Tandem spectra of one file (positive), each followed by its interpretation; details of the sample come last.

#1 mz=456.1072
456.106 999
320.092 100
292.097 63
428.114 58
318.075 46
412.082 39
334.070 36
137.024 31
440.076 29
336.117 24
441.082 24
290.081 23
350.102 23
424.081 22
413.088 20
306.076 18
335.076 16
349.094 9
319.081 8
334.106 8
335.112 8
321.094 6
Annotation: Ion formula probably C26H18NO7+. Estimated probability 0.51. CE 27.5.
Peak assignments: m/z 137.024 C7H5O3+ | m/z 290.081 C18H12NO3+ | m/z 292.097 C18H14NO3+ | m/z 306.076 C18H12NO4+ | m/z 318.075 C19H12NO4+ | m/z 320.092 C19H14NO4+ | m/z 334.070 C19H12NO5+ | m/z 412.082 C24H14NO6+ | m/z 413.088 C24H15NO6+• | m/z 424.081 C25H14NO6+ | m/z 428.114 C25H18NO6+ | m/z 440.076 C25H14NO7+ | m/z 456.106 precursor

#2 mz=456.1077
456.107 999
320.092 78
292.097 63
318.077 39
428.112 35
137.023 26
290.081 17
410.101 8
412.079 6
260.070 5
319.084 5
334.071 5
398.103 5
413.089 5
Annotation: Ion formula probably C26H18NO7+. Estimated probability 0.51. CE 27.5.
Peak assignments: m/z 137.023 C7H5O3+ | m/z 260.070 C17H10NO2+ | m/z 290.081 C18H12NO3+ | m/z 292.097 C18H14NO3+ | m/z 318.077 C19H12NO4+ | m/z 320.092 C19H14NO4+ | m/z 334.071 C19H12NO5+ | m/z 398.103 C24H16NO5+ | m/z 410.101 C25H16NO5+ | m/z 428.112 C25H18NO6+ | m/z 456.107 precursor

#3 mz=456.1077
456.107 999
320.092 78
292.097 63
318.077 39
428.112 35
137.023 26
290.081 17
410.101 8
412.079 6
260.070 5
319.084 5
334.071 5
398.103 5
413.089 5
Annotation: Ion formula probably C26H18NO7+. Estimated probability 0.51. CE 27.5.
Peak assignments: m/z 137.023 C7H5O3+ | m/z 260.070 C17H10NO2+ | m/z 290.081 C18H12NO3+ | m/z 292.097 C18H14NO3+ | m/z 318.077 C19H12NO4+ | m/z 320.092 C19H14NO4+ | m/z 334.071 C19H12NO5+ | m/z 398.103 C24H16NO5+ | m/z 410.101 C25H16NO5+ | m/z 428.112 C25H18NO6+ | m/z 456.107 precursor

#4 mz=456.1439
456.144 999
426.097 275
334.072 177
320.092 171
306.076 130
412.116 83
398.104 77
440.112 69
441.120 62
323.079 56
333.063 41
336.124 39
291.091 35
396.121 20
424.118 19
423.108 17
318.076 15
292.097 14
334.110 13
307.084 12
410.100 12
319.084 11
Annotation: C27H22NO6+; most likely C27H22NO6 as [M]+. No structure assigned. Estimated probability 0.85. CE 27.5.
Peak assignments: m/z 306.076 C18H12NO4+ | m/z 318.076 C19H12NO4+ | m/z 320.092 C19H14NO4+ | m/z 323.079 C18H13NO5+• | m/z 333.063 C19H11NO5+• | m/z 334.072 C19H12NO5+ | m/z 336.124 C20H18NO4+ | m/z 398.104 C24H16NO5+ | m/z 424.118 C26H18NO5+ | m/z 426.097 C25H16NO6+ | m/z 440.112 C26H18NO6+ | m/z 441.120 C26H19NO6+• | m/z 456.144 precursor

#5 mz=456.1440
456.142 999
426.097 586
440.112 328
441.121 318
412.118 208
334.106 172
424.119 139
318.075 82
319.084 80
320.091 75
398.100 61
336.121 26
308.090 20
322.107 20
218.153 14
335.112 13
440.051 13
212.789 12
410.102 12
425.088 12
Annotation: Candidate ion formulas, none certain: C19H26N3O8S+ (score 0.34, explains 87%). Neutral losses: CH4O to 424.119. CE 27.5.

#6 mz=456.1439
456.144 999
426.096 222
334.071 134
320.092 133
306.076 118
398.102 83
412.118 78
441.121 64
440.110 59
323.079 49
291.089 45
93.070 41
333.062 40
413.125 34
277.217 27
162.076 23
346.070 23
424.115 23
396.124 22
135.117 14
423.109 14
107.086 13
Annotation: C27H22NO6+; most likely C27H22NO6 as [M]+. No structure assigned. Estimated probability 0.85. CE 27.5.
Peak assignments: m/z 93.070 C7H9+ | m/z 107.086 C8H11+ | m/z 291.089 C18H13NO3+• | m/z 306.076 C18H12NO4+ | m/z 320.092 C19H14NO4+ | m/z 323.079 C18H13NO5+• | m/z 334.071 C19H12NO5+ | m/z 346.070 C20H12NO5+ | m/z 396.124 C25H18NO4+ | m/z 398.102 C24H16NO5+ | m/z 412.118 C25H18NO5+ | m/z 413.125 C25H19NO5+• | m/z 426.096 C25H16NO6+ | m/z 441.121 C26H19NO6+• | m/z 456.144 precursor

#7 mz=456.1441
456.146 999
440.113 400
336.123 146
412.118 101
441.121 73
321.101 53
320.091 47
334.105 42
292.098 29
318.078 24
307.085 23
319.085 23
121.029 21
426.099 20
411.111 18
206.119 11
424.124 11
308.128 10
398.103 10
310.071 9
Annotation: C27H22NO6+; most likely C27H22NO6 as [M]+. No structure assigned. Estimated probability 0.82. CE 27.5.
Chance of each structure for C27H22NO6 [M]+: COc1ccc2c(C(=O)c3ccccc3O)c3[n+](cc2c1OC)CCc1cc2c(cc1-3)OCO2 (in silico), p=21% | other, p=79%
Peak assignments: m/z 121.029 C7H5O2+ | m/z 292.098 C18H14NO3+ | m/z 320.091 C19H14NO4+ | m/z 321.101 C19H15NO4+• | m/z 336.123 C20H18NO4+ | m/z 412.118 C25H18NO5+ | m/z 426.099 C25H16NO6+ | m/z 440.113 C26H18NO6+ | m/z 441.121 C26H19NO6+• | m/z 456.146 precursor

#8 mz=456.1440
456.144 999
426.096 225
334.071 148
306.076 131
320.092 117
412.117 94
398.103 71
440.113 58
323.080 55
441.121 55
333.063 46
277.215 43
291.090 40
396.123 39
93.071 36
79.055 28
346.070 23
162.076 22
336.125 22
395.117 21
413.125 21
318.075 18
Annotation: C27H22NO6+; most likely C27H22NO6 as [M]+. No structure assigned. Estimated probability 0.85. CE 27.5.
Peak assignments: m/z 79.055 C6H7+ | m/z 93.071 C7H9+ | m/z 291.090 C18H13NO3+• | m/z 306.076 C18H12NO4+ | m/z 318.075 C19H12NO4+ | m/z 320.092 C19H14NO4+ | m/z 323.080 C18H13NO5+• | m/z 333.063 C19H11NO5+• | m/z 334.071 C19H12NO5+ | m/z 336.125 C20H18NO4+ | m/z 346.070 C20H12NO5+ | m/z 396.123 C25H18NO4+ | m/z 398.103 C24H16NO5+ | m/z 412.117 C25H18NO5+ | m/z 426.096 C25H16NO6+ | m/z 440.113 C26H18NO6+ | m/z 441.121 C26H19NO6+• | m/z 456.144 precursor

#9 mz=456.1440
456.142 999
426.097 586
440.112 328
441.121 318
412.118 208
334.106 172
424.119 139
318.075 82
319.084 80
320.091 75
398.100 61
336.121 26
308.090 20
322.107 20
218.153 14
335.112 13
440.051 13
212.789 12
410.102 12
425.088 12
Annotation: Candidate ion formulas, none certain: C19H26N3O8S+ (score 0.34, explains 87%). Neutral losses: CH4O to 424.119. CE 27.5.

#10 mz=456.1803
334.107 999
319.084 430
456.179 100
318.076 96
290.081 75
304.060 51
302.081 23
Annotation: C28H26NO5+; most likely C28H25NO5 as [M+H]+. No structure assigned. Estimated probability 0.73. CE 27.5.
Peak assignments: m/z 290.081 C18H12NO3+ | m/z 304.060 C18H10NO4+ | m/z 318.076 C19H12NO4+ | m/z 319.084 C19H13NO4+• | m/z 334.107 C20H16NO4+ | m/z 456.179 precursor

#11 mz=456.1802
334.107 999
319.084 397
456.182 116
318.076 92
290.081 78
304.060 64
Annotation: C28H26NO5+; most likely C28H25NO5 as [M+H]+. No structure assigned. Estimated probability 0.73. CE 27.5.
Peak assignments: m/z 290.081 C18H12NO3+ | m/z 304.060 C18H10NO4+ | m/z 318.076 C19H12NO4+ | m/z 319.084 C19H13NO4+• | m/z 334.107 C20H16NO4+ | m/z 456.182 precursor

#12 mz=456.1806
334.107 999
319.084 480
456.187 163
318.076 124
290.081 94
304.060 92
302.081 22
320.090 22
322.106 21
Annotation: C28H26NO5+; most likely C28H25NO5 as [M+H]+. No structure assigned. Estimated probability 0.73. CE 27.5.
Peak assignments: m/z 290.081 C18H12NO3+ | m/z 304.060 C18H10NO4+ | m/z 318.076 C19H12NO4+ | m/z 319.084 C19H13NO4+• | m/z 334.107 C20H16NO4+

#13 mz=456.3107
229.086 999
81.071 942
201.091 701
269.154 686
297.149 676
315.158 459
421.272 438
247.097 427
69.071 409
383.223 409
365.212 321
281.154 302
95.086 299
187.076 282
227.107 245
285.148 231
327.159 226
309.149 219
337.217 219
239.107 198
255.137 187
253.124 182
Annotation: Ion formula probably C28H42NO4+. Estimated probability 0.83. CE 27.5.
Peak assignments: m/z 69.071 C5H9+ | m/z 81.071 C6H9+ | m/z 95.086 C7H11+ | m/z 187.076 C12H11O2+ | m/z 201.091 C13H13O2+ | m/z 227.107 C15H15O2+ | m/z 229.086 C14H13O3+ | m/z 239.107 C16H15O2+ | m/z 247.097 C14H15O4+ | m/z 253.124 C17H17O2+ | m/z 255.137 C17H19O2+ | m/z 269.154 C18H21O2+ | m/z 281.154 C19H21O2+ | m/z 285.148 C18H21O3+ | m/z 297.149 C19H21O3+ | m/z 315.158 C19H23O4+ | m/z 327.159 C20H23O4+ | m/z 337.217 C23H29O2+ | m/z 383.223 C24H31O4+

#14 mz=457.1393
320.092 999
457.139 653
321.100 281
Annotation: Composition C26H21N2O6+; not identified further. Estimated probability 0.93. CE 27.5.
Chance of each structure for C26H21N2O6 [M]+: COc1ccc2cc3[n+](cc2c1OCc1cccc([N+](=O)[O-])c1)CCc1cc2c(cc1-3)OCO2, p=30% | COc1ccc2cc3[n+](cc2c1OCc1ccc([N+](=O)[O-])cc1)CCc1cc2c(cc1-3)OCO2, p=14% | other, p=56%
Peak assignments: m/z 320.092 C19H14NO4+ | m/z 321.100 C19H15NO4+• | m/z 457.139 precursor

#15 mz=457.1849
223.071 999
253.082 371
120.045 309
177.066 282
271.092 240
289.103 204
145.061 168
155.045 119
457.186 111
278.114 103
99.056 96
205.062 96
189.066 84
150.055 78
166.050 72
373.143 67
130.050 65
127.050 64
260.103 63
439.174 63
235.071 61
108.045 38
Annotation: Candidate ion formulas, none certain: C19H30N4O7P+ (score 0.11, explains 100%). Small ions: 155.045 C6H7N2O3+, 145.061 C5H9N2O3+, 130.050 C5H8NO3+, 127.050 C5H7N2O2+, 99.056 C4H7N2O+. CE 27.5.

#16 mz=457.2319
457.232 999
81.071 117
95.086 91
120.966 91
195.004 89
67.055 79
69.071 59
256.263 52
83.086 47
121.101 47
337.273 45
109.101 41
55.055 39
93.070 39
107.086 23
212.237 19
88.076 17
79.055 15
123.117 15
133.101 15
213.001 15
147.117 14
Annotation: Probably LPA 18:2, C21H39O7P, as [M+Na]+. Estimated probability 0.88. CE 27.5.
Peak assignments: m/z 55.055 C4H7+ | m/z 67.055 C5H7+ | m/z 69.071 C5H9+ | m/z 79.055 C6H7+ | m/z 81.071 C6H9+ | m/z 83.086 C6H11+ | m/z 93.070 C7H9+ | m/z 95.086 C7H11+ | m/z 107.086 C8H11+ | m/z 109.101 C8H13+ | m/z 121.101 C9H13+ | m/z 123.117 C9H15+ | m/z 133.101 C10H13+ | m/z 147.117 C11H15+ | m/z 195.004 C3H9NaO6P+ | m/z 337.273 C19H38NaO3+ | m/z 457.232 precursor

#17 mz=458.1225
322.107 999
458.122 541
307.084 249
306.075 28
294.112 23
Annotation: Candidate ion formulas, none certain: C26H20NO7+ (score 0.59, explains 100%); C18H24N3O9S+ (score 0.11, explains 100%). If right, neutral C26H19NO7, [M+H]+. CE 27.5.

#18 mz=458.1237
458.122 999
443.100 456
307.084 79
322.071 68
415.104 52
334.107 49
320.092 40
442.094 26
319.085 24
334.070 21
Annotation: Candidate ion formulas, none certain: C26H20NO7+ (score 0.81, explains 87%). Under C26H20NO7+: main product ions: 442.094 C25H16NO7+, 334.107 C20H16NO4+, 334.070 C19H12NO5+, 322.071 C18H12NO5+, 320.092 C19H14NO4+. CE 27.5.

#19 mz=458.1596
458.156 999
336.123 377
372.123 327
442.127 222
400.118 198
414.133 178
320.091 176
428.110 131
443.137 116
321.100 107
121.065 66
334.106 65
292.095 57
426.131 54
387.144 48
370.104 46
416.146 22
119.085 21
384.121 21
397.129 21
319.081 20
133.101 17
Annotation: Small ions: 121.065 C8H9O+, 119.085 C9H11+. CE 27.5.

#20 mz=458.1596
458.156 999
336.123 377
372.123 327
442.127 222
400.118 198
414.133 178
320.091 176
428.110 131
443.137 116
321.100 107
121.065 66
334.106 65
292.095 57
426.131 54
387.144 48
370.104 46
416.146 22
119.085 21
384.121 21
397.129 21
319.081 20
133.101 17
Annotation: Small ions: 121.065 C8H9O+, 119.085 C9H11+. CE 27.5.

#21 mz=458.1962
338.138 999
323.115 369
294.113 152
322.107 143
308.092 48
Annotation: Ion formula probably C28H28NO5+. Estimated probability 0.74. CE 27.5.
Chance of each structure for C28H28NO5 [M]+: COc1ccc(Cc2c3cc(OC)c(OC)cc3cc[n+]2CC(=O)c2ccccc2)cc1OC, p=30% | other, p=70%
Peak assignments: m/z 294.113 C18H16NO3+ | m/z 308.092 C18H14NO4+ | m/z 322.107 C19H16NO4+ | m/z 323.115 C19H17NO4+• | m/z 338.138 C20H20NO4+

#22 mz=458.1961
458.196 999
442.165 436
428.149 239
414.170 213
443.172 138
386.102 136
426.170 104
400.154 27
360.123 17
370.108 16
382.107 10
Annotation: C28H28NO5+; most likely C28H27NO5 as [M+H]+. No structure assigned. Estimated probability 0.72. CE 27.5.
Chance of each structure for C28H28NO5 [M]+: COc1ccc(C2c3cc(OC)c(OC)cc3Cc3c4cc(OC)c(OC)cc4cc[n+]32)cc1, p=17% | COc1cc2c(cc1OC)-c1c(-c3ccccc3)c3c(OC)c(OC)c(OC)cc3c[n+]1CC2, p=4% | COc1ccc(-c2c3cc(OC)c(OC)cc3cc3[n+]2CCc2cc(OC)c(OC)cc2-3)cc1, p=3% | other, p=76%
Peak assignments: m/z 386.102 C23H16NO5+ | m/z 400.154 C25H22NO4+ | m/z 414.170 C26H24NO4+ | m/z 426.170 C27H24NO4+ | m/z 428.149 C26H22NO5+ | m/z 442.165 C27H24NO5+ | m/z 443.172 C27H25NO5+• | m/z 458.196 precursor

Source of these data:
Species named by the depositors: Coptis chinensis
MS platform: Q Exactive
Data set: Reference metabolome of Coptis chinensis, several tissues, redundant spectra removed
